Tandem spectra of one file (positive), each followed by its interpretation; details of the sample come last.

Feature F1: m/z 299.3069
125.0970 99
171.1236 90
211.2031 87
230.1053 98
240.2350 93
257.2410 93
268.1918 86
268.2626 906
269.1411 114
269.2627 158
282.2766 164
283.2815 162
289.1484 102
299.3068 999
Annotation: Best ion formula, uncertain: C18H39N2O+. Retention 317 s.
Peak assignments: 299.3068 = C18H39N2O+ precursor; 282.2766 = C18H36NO+ (loss of NH3); 268.2626 = C17H34NO+ (loss of CH5N); 211.2031 = C14H27O+ (loss of C4H12N2); 125.0970 = C8H13O+ (loss of C10H26N2)

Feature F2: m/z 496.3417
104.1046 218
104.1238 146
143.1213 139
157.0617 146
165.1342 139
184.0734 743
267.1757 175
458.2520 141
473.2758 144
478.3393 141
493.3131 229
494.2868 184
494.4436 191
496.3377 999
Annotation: Best ion formula, uncertain: C24H51NO7P+. Retention 353 s.

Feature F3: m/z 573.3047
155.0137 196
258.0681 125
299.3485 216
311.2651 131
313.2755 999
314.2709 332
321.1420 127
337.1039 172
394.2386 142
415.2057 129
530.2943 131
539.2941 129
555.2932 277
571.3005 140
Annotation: Best ion formula, uncertain: C25H50O12P+. The call may need more than this one scan. Retention 336 s.
Peak assignments: 555.2932 = C25H48O11P+ (loss of H2O); 415.2057 = C17H36O9P+ (loss of C8H14O3); 321.1420 = C14H26O6P+; 313.2755 = C19H37O3+

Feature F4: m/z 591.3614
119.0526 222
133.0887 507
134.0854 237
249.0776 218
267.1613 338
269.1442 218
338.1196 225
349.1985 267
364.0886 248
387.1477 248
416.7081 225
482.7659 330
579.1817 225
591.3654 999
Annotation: Best ion formula, uncertain: C26H55O14+. A better scan would help confirm this. Much of the strong signal is not assigned to this ion. Retention 176 s.

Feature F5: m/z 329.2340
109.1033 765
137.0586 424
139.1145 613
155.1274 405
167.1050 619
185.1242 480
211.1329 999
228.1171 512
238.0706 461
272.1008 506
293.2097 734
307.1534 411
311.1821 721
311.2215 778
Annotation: Best ion formula, uncertain: C18H33O5+. A better scan would help confirm this. Much of the strong signal is not assigned to this ion. Retention 271 s.

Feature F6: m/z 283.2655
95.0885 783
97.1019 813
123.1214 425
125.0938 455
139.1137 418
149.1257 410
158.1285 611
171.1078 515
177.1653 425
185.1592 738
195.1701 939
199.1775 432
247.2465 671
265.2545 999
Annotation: A weak lead: FA 18:1, C18H34O2, [M+H]+. Much of the strong signal is not assigned to this ion. Retention 394 s.

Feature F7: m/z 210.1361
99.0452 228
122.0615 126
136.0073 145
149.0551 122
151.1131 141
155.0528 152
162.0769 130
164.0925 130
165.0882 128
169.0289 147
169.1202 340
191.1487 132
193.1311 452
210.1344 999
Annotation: Tentatively minoxidil, N=c1nc(N2CCCCC2)cc(N)n1O (C9H15N5O, [M+H]+). Retention 146 s.

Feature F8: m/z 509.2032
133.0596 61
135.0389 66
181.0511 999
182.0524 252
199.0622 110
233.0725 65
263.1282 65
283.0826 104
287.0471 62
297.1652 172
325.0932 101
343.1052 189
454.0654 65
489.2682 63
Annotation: Best ion formula, uncertain: C25H33O11+. Retention 200 s.
Peak assignments: 343.1052 = C15H19O9+ (loss of C10H14O2); 325.0932 = C15H17O8+ (loss of C10H16O3); 297.1652 = C23H21+; 283.0826 = C13H15O7+; 263.1282 = C15H19O4+; 199.0622 = C9H11O5+; 181.0511 = C9H9O4+

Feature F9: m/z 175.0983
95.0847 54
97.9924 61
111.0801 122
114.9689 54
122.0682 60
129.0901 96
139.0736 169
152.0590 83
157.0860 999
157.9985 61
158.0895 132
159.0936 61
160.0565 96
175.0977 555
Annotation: Ion C8H15O4+, likely [M+H]+ of C8H14O4; structure open. Retention 165 s.
Peak assignments: 175.0977 = C8H15O4+ precursor; 157.0860 = C8H13O3+ (loss of H2O); 139.0736 = C8H11O2+ (loss of 2 H2O); 129.0901 = C7H13O2+ (loss of CH2O2); 111.0801 = C7H11O+ (loss of CH2O2 + H2O); 95.0847 = C7H11+ (loss of CH4O4)

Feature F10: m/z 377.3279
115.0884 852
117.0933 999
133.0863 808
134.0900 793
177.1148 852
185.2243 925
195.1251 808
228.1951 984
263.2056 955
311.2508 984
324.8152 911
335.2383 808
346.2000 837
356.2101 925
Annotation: Best ion formula, uncertain: C21H45O5+. A better scan would help confirm this. Much of the strong signal is not assigned to this ion. Retention 430 s.

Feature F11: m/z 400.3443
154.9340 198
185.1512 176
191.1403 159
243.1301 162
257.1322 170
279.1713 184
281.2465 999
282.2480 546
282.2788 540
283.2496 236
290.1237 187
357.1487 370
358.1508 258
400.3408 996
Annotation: Best ion formula, uncertain: C23H46NO4+. Much of the strong signal is not assigned to this ion. Retention 343 s.

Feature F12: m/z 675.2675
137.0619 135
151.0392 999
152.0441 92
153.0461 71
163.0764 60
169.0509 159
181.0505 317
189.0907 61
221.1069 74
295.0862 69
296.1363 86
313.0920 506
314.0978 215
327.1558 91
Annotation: Tentatively COc1cc(CC(CO)C(CO)Cc2ccc(OC3OC(COC(=O)c4ccc(O)c(OC)c4)C(O)C(O)C3O)c(OC)c2)ccc1O or a related isomer (C34H42O14, [M+H]+). Likely class: Lignan glycosides. Retention 214 s.
Structure candidates for C34H42O14 [M+H]+, most likely first: COc1cc(CC(CO)C(CO)Cc2ccc(OC3OC(COC(=O)c4ccc(O)c(OC)c4)C(O)C(O)C3O)c(OC)c2)ccc1O: 44%; something else: 56%
Peak assignments: 327.1558 = C20H23O4+; 313.0920 = C14H17O8+; 189.0907 = C12H13O2+; 181.0505 = C9H9O4+; 169.0509 = C8H9O4+; 163.0764 = C10H11O2+; 151.0392 = C8H7O3+

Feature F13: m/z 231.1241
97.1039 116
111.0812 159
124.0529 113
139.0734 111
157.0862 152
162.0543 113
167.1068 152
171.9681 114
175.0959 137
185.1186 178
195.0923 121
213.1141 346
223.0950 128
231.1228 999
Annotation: Best ion formula, uncertain: C11H19O5+. Retention 161 s.

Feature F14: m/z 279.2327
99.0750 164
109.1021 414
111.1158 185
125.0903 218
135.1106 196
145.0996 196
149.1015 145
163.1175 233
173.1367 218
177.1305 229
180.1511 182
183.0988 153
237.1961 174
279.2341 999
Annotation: Ion formula C18H31O2+; adduct and structure open. A better scan would help confirm this. Retention 427 s.

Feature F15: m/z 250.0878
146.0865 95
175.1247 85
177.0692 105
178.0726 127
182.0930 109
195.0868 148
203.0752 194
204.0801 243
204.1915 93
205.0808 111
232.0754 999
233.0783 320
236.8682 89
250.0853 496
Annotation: Ion C16H12NO2+, likely [M+H]+ of C16H11NO2; structure open. Retention 449 s.
Peak assignments: 250.0853 = C16H12NO2+ precursor; 232.0754 = C16H10NO+ (loss of H2O); 204.0801 = C15H10N+ (loss of CH2O2); 177.0692 = C14H9+ (loss of C2H3NO2)

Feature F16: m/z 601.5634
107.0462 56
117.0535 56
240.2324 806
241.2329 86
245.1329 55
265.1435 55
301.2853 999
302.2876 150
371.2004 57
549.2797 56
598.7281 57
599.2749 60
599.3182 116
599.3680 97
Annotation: Best ion formula, uncertain: C34H73N4O4+. This ion alone may not settle the call. Retention 283 s.
Peak assignments: 240.2324 = C15H30NO+; 117.0535 = C5H9O3+; 107.0462 = C2H7N2O3+

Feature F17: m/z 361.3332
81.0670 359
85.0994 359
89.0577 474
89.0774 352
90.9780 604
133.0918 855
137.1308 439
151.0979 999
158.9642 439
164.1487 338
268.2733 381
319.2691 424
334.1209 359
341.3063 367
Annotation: Ion formula C21H45O4+; adduct and structure open. A better scan would help confirm this. Much of the strong signal is not assigned to this ion. Retention 475 s.

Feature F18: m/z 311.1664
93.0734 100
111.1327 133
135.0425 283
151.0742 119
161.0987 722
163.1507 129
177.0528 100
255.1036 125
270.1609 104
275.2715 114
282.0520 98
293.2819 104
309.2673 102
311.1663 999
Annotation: Best ion formula, uncertain: C20H23O3+. Retention 441 s.

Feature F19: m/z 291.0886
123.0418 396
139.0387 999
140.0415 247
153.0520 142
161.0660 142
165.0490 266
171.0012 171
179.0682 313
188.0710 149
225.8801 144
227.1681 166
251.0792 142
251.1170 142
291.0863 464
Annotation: Ion formula C15H15O6+; adduct and structure open. Much of the strong signal is not assigned to this ion. Retention 134 s.

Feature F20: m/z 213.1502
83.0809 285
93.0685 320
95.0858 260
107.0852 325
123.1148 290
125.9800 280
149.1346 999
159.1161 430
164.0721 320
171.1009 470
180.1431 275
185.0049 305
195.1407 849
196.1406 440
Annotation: Best ion formula, uncertain: C12H21O3+. Much of the strong signal is not assigned to this ion. Retention 253 s.

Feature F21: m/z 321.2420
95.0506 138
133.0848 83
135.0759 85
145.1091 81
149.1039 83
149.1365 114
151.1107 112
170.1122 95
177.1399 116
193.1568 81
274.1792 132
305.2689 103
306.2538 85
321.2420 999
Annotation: Best ion formula, uncertain: C20H33O3+. Retention 415 s.

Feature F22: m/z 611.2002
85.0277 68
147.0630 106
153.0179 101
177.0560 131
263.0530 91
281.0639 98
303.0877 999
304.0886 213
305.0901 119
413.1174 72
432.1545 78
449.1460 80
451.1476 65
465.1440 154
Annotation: Tentatively Hesperidin, COc1ccc(C2CC(=O)c3c(O)cc(OC4OC(COC5OC(C)C(O)C(O)C5O)C(O)C(O)C4O)cc3O2)cc1O or a related isomer (C28H34O15, [M+H]+). Likely class: Flavonoids. Retention 189 s.
Structure candidates for C28H34O15 [M+H]+, most likely first: Hesperidin, COc1ccc(C2CC(=O)c3c(O)cc(OC4OC(COC5OC(C)C(O)C(O)C5O)C(O)C(O)C4O)cc3O2)cc1O: 64%; Clematin, COc1cc(C2CC(=O)c3c(O)cc(OC4OC(COC5OC(C)C(O)C(O)C5O)C(O)C(O)C4O)cc3O2)ccc1O: 4%; Neohesperidin, COc1ccc(C2CC(=O)c3c(O)cc(OC4OC(CO)C(O)C(O)C4OC4OC(C)C(O)C(O)C4O)cc3O2)cc1O: 4%; COc1ccc(C=CC(=O)c2c(O)cc(OC3OC(CO)C(O)C(O)C3OC3OC(C)C(O)C(O)C3O)cc2O)cc1O: 3%; something else: 25%
Peak assignments: 465.1440 = C22H25O11+ (loss of C6H10O4); 451.1476 = C18H27O13+ (loss of C10H8O2); 449.1460 = C22H25O10+ (loss of C6H10O5); 303.0877 = C16H15O6+; 281.0639 = C13H13O7+; 263.0530 = C13H11O6+; 177.0560 = C10H9O3+; 153.0179 = C7H5O4+; 85.0277 = C4H5O2+

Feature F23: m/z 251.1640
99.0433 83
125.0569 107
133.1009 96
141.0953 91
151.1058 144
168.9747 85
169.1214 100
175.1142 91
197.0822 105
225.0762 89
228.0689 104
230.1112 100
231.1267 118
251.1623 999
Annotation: Best ion formula, uncertain: C15H23O3+. Retention 237 s.

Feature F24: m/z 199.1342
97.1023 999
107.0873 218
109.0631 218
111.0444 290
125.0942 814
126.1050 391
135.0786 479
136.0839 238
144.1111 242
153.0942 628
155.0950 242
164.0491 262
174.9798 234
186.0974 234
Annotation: Best ion formula, uncertain: C11H19O3+. Retention 262 s.

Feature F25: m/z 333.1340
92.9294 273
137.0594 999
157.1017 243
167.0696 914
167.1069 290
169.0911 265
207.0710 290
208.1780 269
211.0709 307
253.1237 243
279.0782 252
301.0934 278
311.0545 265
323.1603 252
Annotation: Best ion formula, uncertain: C18H21O6+. Much of the strong signal is not assigned to this ion. Retention 209 s.

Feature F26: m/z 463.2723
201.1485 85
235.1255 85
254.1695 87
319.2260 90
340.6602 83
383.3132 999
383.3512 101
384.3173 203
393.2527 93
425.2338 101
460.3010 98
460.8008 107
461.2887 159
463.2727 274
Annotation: Best ion formula, uncertain: C21H44NaO7S+. Retention 435 s.
Structure candidates for C21H44O7S [M+Na]+, most likely first: 2-[2-(2-pentadecoxyethoxy)ethoxy]ethyl hydrogen sulfate, CCCCCCCCCCCCCCCOCCOCCOCCOS(=O)(=O)O: 45%; something else: 55%
Peak assignments: 463.2727 = C21H44NaO7S+ precursor; 383.3132 = C21H44NaO4+ (loss of SO3); 201.1485 = C11H21O3+

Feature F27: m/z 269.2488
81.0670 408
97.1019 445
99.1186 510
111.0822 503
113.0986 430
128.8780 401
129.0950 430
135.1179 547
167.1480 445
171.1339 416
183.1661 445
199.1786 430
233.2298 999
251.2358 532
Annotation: Best ion formula, uncertain: C17H33O2+. Much of the strong signal is not assigned to this ion. Retention 463 s.

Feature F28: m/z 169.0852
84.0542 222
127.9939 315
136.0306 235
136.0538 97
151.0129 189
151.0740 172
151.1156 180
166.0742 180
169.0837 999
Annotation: Best ion formula, uncertain: C9H13O3+. A better scan would help confirm this. Retention 187 s.

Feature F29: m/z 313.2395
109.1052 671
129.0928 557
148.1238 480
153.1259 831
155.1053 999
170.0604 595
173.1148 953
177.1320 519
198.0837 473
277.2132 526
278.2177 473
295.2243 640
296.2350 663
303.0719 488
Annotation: Best ion formula, uncertain: C18H33O4+. Much of the strong signal is not assigned to this ion. Retention 253 s.

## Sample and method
Source: Homo sapiens
Acquired on: maXis
Sample metadata: extract: ethanol-water (1:1); time: 4 months after first collection (Time2); material: phone surface swab; method: maXis Impact, ESI positive
Project: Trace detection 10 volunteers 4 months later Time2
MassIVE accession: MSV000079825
